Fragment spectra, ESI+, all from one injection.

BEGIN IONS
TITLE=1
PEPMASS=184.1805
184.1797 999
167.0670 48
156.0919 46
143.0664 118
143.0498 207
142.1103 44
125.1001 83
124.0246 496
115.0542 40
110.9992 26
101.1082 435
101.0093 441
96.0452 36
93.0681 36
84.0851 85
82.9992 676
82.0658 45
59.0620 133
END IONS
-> Ion formula probably C10H22N3+. The call may need more than this one scan. Much of the strong signal is not assigned to this ion. RT 18.8 min.

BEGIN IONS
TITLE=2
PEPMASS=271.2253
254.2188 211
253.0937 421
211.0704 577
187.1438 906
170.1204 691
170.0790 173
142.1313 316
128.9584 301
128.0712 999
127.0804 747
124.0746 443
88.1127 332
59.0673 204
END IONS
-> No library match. No confident formula. RT 17.9 min.

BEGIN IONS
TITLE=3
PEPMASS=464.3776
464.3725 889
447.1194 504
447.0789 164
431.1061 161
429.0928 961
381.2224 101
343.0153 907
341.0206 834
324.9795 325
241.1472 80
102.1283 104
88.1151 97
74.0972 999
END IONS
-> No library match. No confident formula. Small ions: 102.1283 C6H16N+, 74.0972 C4H12N+. RT 12.4 min.

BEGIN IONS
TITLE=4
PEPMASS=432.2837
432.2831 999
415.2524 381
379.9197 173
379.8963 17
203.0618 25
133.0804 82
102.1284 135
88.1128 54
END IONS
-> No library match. No confident formula. Small ions: 102.1284 C6H16N+, 88.1128 C5H14N+. RT 17.4 min.

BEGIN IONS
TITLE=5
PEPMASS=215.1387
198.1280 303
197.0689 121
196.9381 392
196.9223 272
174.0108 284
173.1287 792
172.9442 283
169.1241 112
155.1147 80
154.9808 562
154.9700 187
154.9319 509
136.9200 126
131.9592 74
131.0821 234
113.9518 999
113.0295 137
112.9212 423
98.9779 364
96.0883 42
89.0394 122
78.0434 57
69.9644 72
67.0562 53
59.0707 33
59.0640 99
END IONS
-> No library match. No confident formula. Neutral losses: C2H2O to 173.1287. RT 18.1 min.

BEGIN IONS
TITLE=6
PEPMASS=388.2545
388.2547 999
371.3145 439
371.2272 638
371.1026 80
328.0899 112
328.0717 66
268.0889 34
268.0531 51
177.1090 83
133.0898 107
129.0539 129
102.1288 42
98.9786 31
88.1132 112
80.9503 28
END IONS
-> Tentatively Octaethylene glycol, OCCOCCOCCOCCOCCOCCOCCOCCO (C16H34O9, [M+NH4]+). RT 17.6 min.

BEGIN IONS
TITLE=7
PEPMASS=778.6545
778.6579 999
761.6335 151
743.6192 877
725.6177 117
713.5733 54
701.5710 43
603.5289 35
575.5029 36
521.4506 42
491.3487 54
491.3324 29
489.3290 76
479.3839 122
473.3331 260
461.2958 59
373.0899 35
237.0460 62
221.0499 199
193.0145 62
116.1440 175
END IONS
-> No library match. No confident formula. Neutral losses: NH3 to 761.6335, H2O + NH3 to 743.6192. Small ions: 116.1440 C7H18N+. RT 13.3 min.

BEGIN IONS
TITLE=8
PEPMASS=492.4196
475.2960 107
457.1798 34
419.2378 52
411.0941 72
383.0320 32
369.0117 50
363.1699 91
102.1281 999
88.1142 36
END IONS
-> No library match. Ranked ion formulas (unconfirmed): C34H54NO+ 0.15. Small ions: 102.1281 C6H16N+. RT 16.1 min.

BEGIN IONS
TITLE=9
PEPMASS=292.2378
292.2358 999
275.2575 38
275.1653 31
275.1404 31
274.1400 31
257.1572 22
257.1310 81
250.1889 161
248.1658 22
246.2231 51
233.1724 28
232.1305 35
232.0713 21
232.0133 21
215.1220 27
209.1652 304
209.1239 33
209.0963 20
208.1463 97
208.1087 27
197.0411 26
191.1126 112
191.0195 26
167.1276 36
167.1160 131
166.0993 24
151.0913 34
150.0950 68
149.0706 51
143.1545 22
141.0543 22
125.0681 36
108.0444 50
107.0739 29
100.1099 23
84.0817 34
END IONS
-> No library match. No confident formula. Small ions: 143.1545 C8H19N2+, 84.0817 C5H10N+. RT 18.1 min.

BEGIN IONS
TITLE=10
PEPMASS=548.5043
548.5015 949 C35H66NO3+ precursor
531.5020 37
531.4749 163 C35H63O3+ (loss of NH3)
531.4132 81
531.2902 57
531.2537 49
530.8439 32
489.2501 74
475.4153 999 C31H55O3+ (loss of C4H11N)
471.2333 69
468.3747 46
465.2858 30
447.2154 34
419.3503 920 C27H47O3+
219.1728 31
205.1235 38
167.0678 230
163.1110 61 C11H15O+
149.0593 445 C9H9O2+
107.0501 261 C7H7O+
88.1156 56
END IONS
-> Likely Irganox 1076, CCCCCCCCCCCCCCCCCCOC(=O)CCc1cc(C(C)(C)C)c(O)c(C(C)(C)C)c1 or a close isomer (C35H62O3, [M+NH4]+). Class: Fatty Acyls. RT 17.6 min.
Chance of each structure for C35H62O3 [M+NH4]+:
Irganox 1076, CCCCCCCCCCCCCCCCCCOC(=O)CCc1cc(C(C)(C)C)c(O)c(C(C)(C)C)c1: 0.38
octadecyl 3-(2,3-ditert-butyl-4-hydroxyphenyl)propanoate, CCCCCCCCCCCCCCCCCCOC(=O)CCc1ccc(O)c(C(C)(C)C)c1C(C)(C)C: 0.03
none of these: 0.59

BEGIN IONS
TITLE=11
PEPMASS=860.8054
843.7383 187
603.5336 186 C39H71O4+
601.5179 576
589.5197 355 C38H69O4+
587.5035 585
577.5154 69
575.5032 689 C37H67O4+
573.4877 122
563.5032 999 C36H67O4+
562.4924 31
561.4883 812 C36H65O4+
263.2341 34
END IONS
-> Ion formula probably C55H106NO5+. RT 12.2 min.

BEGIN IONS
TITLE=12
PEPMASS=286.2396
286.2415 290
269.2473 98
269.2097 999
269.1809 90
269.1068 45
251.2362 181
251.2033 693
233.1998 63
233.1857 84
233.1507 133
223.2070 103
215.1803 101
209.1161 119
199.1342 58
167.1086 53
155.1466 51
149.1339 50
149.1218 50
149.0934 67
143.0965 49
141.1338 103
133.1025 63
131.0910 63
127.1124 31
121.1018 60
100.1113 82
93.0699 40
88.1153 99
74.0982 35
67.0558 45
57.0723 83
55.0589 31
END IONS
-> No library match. No confident formula. Neutral losses: H2O + NH3 to 251.2033. RT 17.9 min.

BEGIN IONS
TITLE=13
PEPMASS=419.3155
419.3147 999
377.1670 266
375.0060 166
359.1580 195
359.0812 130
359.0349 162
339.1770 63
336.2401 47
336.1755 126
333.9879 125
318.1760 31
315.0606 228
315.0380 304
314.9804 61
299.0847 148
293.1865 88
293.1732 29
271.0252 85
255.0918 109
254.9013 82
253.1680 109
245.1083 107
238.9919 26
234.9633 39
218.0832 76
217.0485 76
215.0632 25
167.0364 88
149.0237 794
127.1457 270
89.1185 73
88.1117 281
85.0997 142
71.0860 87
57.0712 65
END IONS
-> Ion formula C26H43O4+; adduct and structure open. RT 16.0 min.

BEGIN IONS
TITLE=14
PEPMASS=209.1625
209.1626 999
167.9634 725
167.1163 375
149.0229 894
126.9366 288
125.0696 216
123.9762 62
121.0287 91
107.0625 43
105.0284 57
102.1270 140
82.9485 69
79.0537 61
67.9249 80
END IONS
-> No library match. No confident formula. Neutral losses: C3H6 to 167.1163. Small ions: 102.1270 C6H16N+, 79.0537 C6H7+. RT 14.6 min.

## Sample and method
Species: Homo sapiens
Treatment: vehicle control (untreated)
Method: positive ion mode
Material: white adipose tissue
Study: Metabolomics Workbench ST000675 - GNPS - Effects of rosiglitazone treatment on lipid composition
